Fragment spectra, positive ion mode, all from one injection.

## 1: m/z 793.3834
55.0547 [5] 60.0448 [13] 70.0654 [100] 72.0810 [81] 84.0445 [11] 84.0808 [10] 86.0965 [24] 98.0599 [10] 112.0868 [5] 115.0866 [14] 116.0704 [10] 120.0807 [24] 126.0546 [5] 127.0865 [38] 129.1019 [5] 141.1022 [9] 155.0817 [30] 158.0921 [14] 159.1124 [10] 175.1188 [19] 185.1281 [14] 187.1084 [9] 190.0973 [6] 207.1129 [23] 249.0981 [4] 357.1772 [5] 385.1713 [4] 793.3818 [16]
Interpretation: Small ions: 158.0921 C6H12N3O2+, 120.0807 C8H10N+, 116.0704 C5H10NO2+, 115.0866 C5H11N2O+, 86.0965 C5H12N+, 84.0808 C5H10N+, 84.0445 C4H6NO+, 72.0810 C4H10N+, 70.0654 C4H8N+, 60.0448 C2H6NO+. Commonly read as 120.0807 (phenylalanine immonium), 86.0965 (leucine or isoleucine immonium), 70.0654 (proline immonium), though other structures fit. Observed at 2.5 min.

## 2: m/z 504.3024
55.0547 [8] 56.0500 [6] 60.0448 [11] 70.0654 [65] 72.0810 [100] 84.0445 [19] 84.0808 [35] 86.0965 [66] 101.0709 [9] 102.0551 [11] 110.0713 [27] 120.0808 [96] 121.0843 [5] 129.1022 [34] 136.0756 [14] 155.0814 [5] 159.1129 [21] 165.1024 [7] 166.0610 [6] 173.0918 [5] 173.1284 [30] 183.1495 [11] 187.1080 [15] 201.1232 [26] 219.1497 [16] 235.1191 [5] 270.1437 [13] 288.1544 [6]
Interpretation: Tentative formulas, best first: C22H42N5O8+, score 0.08. Small ions: 165.1024 C9H13N2O+, 120.0808 C8H10N+, 102.0551 C4H8NO2+, 101.0709 C4H9N2O+, 86.0965 C5H12N+, 84.0808 C5H10N+, 84.0445 C4H6NO+, 72.0810 C4H10N+, 70.0654 C4H8N+, 60.0448 C2H6NO+, 56.0500 C3H6N+, 55.0547 C4H7+. Commonly read as 120.0808 (phenylalanine immonium), 86.0965 (leucine or isoleucine immonium), 84.0808 (lysine or pipecolate immonium), though other structures fit. Observed at 2.7 min.

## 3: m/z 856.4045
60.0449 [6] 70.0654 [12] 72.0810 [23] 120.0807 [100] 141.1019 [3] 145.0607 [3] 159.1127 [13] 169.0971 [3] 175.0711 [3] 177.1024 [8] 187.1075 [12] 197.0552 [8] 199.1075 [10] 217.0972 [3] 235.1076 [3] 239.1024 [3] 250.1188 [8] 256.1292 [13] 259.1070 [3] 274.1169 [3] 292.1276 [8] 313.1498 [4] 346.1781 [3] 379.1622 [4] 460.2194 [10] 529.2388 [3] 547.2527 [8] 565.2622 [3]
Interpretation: Small ions: 120.0807 C8H10N+, 72.0810 C4H10N+, 70.0654 C4H8N+, 60.0449 C2H6NO+. Commonly read as 120.0807 (phenylalanine immonium), though other structures fit. Observed at 2.7 min.

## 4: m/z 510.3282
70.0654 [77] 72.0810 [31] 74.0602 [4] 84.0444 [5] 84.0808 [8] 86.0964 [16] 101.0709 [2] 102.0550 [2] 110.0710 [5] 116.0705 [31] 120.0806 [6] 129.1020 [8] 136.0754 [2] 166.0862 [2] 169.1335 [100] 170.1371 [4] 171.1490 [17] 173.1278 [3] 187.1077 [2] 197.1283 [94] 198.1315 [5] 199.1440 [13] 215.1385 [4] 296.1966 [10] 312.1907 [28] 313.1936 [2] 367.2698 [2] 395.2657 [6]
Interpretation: [M+H]+ of C25H43N5O6; probably CC(C)C(N)C(=O)NC(C(=O)N1CCCC1C(=O)NC(C(=O)N1CCCC1C(=O)O)C(C)C)C(C)C or a near isomer. (p = 0.72). Observed at 2.7 min.
Peak assignments: 70.0654 C4H8N+; 72.0810 C4H10N+; 74.0602 C3H8NO+; 84.0444 C4H6NO+; 84.0808 C5H10N+; 86.0964 C5H12N+; 110.0710 C5H8N3+; 116.0705 C5H10NO2+; 120.0806 C8H10N+; 129.1020 C6H13N2O+; 169.1335 C9H17N2O+; 171.1490 C9H19N2O+; 197.1283 C10H17N2O2+; 199.1440 C10H19N2O2+; 296.1966 C15H26N3O3+; 312.1907 C15H26N3O4+; 395.2657 C20H35N4O4+
Possible structures for C25H43N5O6 [M+H]+ (probability): CC(C)C(N)C(=O)NC(C(=O)N1CCCC1C(=O)NC(C(=O)N1CCCC1C(=O)O)C(C)C)C(C)C: 0.72; none of these: 0.28

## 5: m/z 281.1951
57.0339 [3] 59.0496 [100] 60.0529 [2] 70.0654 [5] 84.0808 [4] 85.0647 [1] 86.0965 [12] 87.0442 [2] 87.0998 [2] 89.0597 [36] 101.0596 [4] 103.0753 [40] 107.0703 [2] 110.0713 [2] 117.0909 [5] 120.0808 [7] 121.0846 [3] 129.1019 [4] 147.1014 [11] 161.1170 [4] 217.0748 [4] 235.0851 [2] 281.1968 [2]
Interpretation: Small ions: 89.0597 C4H9O2+, 86.0965 C5H12N+, 70.0654 C4H8N+, 59.0496 C3H7O+. Commonly read as 89.0597 (polyethylene glycol unit), though other structures fit. Observed at 2.7 min.

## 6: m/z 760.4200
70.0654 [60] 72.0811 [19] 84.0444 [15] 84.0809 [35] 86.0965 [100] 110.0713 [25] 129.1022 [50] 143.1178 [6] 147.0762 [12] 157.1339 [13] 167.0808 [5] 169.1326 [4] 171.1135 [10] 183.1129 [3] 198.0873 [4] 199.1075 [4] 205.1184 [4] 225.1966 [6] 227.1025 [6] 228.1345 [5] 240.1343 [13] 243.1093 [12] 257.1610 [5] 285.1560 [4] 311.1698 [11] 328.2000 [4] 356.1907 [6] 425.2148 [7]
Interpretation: Small ions: 157.1339 C8H17N2O+, 147.0762 C5H11N2O3+, 86.0965 C5H12N+, 84.0809 C5H10N+, 84.0444 C4H6NO+, 72.0811 C4H10N+, 70.0654 C4H8N+. Commonly read as 86.0965 (leucine or isoleucine immonium), 84.0809 (lysine or pipecolate immonium), 84.0444 (glutamate or glutamine fragment), though other structures fit. Observed at 2.9 min.

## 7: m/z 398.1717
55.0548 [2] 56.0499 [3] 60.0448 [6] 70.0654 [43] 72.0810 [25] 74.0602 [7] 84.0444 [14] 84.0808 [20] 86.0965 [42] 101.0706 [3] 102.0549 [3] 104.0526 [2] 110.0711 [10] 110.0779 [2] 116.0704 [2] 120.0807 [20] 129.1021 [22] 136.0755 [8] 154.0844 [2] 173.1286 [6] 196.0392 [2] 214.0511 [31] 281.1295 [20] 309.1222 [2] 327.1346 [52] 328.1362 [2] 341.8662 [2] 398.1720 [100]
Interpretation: Best ion formula, uncertain: C16H29N3NaO5S+. (p = 0.65). Observed at 2.9 min.
Peak assignments: 56.0499 C3H6N+; 60.0448 C2H6NO+; 70.0654 C4H8N+; 72.0810 C4H10N+; 74.0602 C3H8NO+; 84.0444 C4H6NO+; 84.0808 C5H10N+; 86.0965 C5H12N+; 101.0706 C4H9N2O+; 102.0549 C4H8NO2+; 110.0711 C5H8N3+; 116.0704 C5H10NO2+; 120.0807 C8H10N+; 129.1021 C6H13N2O+; 136.0755 C8H10NO+; 154.0844 C6H13NNaO2+; 173.1286 C8H17N2O2+; 281.1295 C12H22N2NaO2S+; 327.1346 C13H24N2NaO4S+ (loss of C3H5NO); 398.1720 precursor

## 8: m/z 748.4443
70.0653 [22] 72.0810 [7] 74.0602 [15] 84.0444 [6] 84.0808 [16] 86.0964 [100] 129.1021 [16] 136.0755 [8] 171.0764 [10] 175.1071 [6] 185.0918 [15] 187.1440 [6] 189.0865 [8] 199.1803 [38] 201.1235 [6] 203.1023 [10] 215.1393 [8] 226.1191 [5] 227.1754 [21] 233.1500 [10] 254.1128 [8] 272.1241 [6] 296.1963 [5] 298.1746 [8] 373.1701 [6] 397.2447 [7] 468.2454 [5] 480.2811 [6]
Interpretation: Small ions: 171.0764 C7H11N2O3+, 86.0964 C5H12N+, 84.0808 C5H10N+, 84.0444 C4H6NO+, 74.0602 C3H8NO+, 72.0810 C4H10N+, 70.0653 C4H8N+. Commonly read as 86.0964 (leucine or isoleucine immonium), 84.0808 (lysine or pipecolate immonium), 70.0653 (proline immonium), though other structures fit. Observed at 2.9 min.

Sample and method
Sample origin: Homo sapiens
Acquired on: Q Exactive
Extract: 80% methanol
Material: saliva
Time: waking
Title: SEED - Saliva Dataset
Keywords: saliva, human, SEED
